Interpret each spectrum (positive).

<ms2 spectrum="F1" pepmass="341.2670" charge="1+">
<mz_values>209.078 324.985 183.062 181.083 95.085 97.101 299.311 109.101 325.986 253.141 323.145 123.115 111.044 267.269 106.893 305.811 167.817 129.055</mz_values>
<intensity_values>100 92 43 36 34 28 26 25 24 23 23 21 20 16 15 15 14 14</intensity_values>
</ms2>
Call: The ion is C20H37O4+. This ion alone may not settle the call. Observed at 1688 s.

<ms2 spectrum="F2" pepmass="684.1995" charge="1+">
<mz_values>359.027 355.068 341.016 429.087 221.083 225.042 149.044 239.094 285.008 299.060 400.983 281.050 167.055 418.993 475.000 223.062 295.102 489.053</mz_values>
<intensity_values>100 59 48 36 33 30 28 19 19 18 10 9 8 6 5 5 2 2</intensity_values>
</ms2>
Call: Reads as siloxane background ion. (p = 0.95). Observed at 1691 s.

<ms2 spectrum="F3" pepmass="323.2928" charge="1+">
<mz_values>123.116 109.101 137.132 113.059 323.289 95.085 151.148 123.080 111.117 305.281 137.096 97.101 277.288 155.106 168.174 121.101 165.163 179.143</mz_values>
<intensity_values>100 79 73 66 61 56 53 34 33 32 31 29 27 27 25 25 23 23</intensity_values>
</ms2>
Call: Best ion formula, uncertain: C21H39O2+. (p = 0.78). Observed at 1704 s.
Peak formulas, by exact mass: 95.085 = C7H11+; 97.101 = C7H13+; 109.101 = C8H13+; 111.117 = C8H15+; 113.059 = C6H9O2+; 121.101 = C9H13+; 123.080 = C8H11O+; 123.116 = C9H15+; 137.096 = C9H13O+; 137.132 = C10H17+; 151.148 = C11H19+; 155.106 = C9H15O2+; 165.163 = C12H21+; 179.143 = C12H19O+; 277.288 = C20H37+ loss of CH2O2; 305.281 = C21H37O+ loss of H2O

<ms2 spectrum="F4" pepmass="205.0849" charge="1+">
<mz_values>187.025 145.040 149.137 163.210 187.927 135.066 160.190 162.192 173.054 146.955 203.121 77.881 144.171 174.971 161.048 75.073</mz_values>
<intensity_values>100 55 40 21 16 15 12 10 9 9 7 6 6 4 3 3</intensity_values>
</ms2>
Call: Best ion formula, uncertain: C12H13O3+. A better scan would help confirm this. Some main peaks are unassigned, so the spectrum may be mixed. Observed at 1709 s.

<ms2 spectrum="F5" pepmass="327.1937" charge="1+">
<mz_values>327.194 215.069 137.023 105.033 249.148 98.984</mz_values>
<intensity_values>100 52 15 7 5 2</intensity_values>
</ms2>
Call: Tentatively Octabenzone, CCCCCCCCOc1ccc(C(=O)c2ccccc2)c(O)c1 or a related isomer (C21H26O3, [M+H]+). (p = 0.59). Observed at 1709 s.
Peak formulas, by exact mass: 105.033 = C7H5O+; 137.023 = C7H5O3+; 215.069 = C13H11O3+; 249.148 = C15H21O3+ loss of C6H6; 327.194 = precursor

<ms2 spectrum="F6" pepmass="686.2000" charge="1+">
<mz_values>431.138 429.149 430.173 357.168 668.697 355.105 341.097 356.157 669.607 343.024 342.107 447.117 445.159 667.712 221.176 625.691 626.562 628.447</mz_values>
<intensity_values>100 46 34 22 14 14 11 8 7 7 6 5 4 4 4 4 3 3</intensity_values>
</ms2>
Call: Reads as siloxane background ion. A better scan would help confirm this. (p = 0.93). Observed at 1723 s.

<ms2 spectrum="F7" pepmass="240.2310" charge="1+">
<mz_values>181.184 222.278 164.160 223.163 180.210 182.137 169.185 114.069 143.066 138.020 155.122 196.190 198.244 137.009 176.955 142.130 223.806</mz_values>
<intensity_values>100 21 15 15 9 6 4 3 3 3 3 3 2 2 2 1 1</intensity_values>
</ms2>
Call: The ion is C15H30NO+. A better scan would help confirm this. Observed at 1730 s.

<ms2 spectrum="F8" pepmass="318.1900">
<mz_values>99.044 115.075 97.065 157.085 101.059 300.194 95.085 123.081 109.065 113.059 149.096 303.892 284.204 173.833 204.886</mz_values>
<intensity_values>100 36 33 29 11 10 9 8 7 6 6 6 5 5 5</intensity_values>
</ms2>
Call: Ion C15H28NO6+, likely [M+NH4]+ of C15H24O6; structure open. (p = 0.86). Observed at 1738 s.
Peak formulas, by exact mass: 95.085 = C7H11+; 97.065 = C6H9O+; 99.044 = C5H7O2+; 101.059 = C5H9O2+; 109.065 = C7H9O+; 113.059 = C6H9O2+; 115.075 = C6H11O2+; 123.081 = C8H11O+; 149.096 = C10H13O+; 157.085 = C8H13O3+

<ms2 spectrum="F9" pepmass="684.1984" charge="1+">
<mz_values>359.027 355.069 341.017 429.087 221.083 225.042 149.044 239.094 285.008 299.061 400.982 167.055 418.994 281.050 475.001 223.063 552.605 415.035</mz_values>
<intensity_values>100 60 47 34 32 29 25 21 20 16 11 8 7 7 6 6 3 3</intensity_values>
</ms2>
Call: Reads as siloxane background ion. (p = 0.95). Observed at 1750 s.

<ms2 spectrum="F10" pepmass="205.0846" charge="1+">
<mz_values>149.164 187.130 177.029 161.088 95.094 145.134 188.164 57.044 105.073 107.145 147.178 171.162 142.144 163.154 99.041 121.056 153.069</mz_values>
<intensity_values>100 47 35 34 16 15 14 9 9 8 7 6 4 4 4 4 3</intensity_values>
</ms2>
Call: The ion is C12H13O3+. A better scan would help confirm this. Some main peaks are unassigned, so the spectrum may be mixed. Observed at 1770 s.

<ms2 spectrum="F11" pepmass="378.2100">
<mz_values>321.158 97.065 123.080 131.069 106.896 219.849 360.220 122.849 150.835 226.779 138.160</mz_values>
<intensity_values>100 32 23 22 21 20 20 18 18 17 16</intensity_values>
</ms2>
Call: Ranked ion formulas (unconfirmed): C17H32NO8+ (45% of fragment height). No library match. Observed at 1776 s.

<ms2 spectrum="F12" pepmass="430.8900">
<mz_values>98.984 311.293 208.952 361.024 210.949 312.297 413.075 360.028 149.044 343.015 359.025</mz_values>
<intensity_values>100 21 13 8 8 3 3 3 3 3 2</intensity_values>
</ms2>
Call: Reads as inorganic or metal-containing ion. (p = 0.80). Observed at 1782 s.

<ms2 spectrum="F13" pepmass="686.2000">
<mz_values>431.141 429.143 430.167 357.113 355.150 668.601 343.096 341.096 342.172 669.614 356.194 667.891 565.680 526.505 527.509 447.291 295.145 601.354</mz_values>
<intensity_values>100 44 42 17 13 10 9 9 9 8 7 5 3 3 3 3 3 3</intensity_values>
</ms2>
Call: Reads as siloxane background ion. A better scan would help confirm this. (p = 0.93). Observed at 1784 s.

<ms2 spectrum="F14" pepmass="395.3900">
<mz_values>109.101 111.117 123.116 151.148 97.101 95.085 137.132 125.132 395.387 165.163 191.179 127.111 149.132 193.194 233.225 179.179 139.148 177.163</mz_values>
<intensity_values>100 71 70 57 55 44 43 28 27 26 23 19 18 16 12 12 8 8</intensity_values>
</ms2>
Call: Ion C26H51O2+, likely [M+H]+ of C26H50O2; structure open. (p = 0.81). Observed at 1786 s.
Peak formulas, by exact mass: 95.085 = C7H11+; 97.101 = C7H13+; 109.101 = C8H13+; 111.117 = C8H15+; 123.116 = C9H15+; 125.132 = C9H17+; 127.111 = C8H15O+; 137.132 = C10H17+; 139.148 = C10H19+; 149.132 = C11H17+; 151.148 = C11H19+; 165.163 = C12H21+; 177.163 = C13H21+; 179.179 = C13H23+; 191.179 = C14H23+; 193.194 = C14H25+; 395.387 = precursor

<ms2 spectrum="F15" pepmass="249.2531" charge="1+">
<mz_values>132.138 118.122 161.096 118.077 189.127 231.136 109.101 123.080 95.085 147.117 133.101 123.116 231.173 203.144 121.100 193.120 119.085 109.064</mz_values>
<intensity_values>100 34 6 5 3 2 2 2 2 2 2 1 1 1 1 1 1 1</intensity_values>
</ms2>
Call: Small ions: 132.138 C7H18NO+, 118.122 C6H16NO+. Formula: undetermined. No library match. Observed at 1798 s.

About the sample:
Organism or sample type: Homo sapiens
Mass spectrometer: LTQ Orbitrap Velos
Study design: Lipidomics of primary human lung fibroblasts infected with recombinant MERS coronavirus (icMERS-CoV) or mock-infected, sampled over a 0 to 48 h time course. The design aims to capture host lipid responses to infection.
Method: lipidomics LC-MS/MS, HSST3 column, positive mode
Time: 36 h
Material: primary lung fibroblasts
Treatment: icMERS-CoV infection
Study: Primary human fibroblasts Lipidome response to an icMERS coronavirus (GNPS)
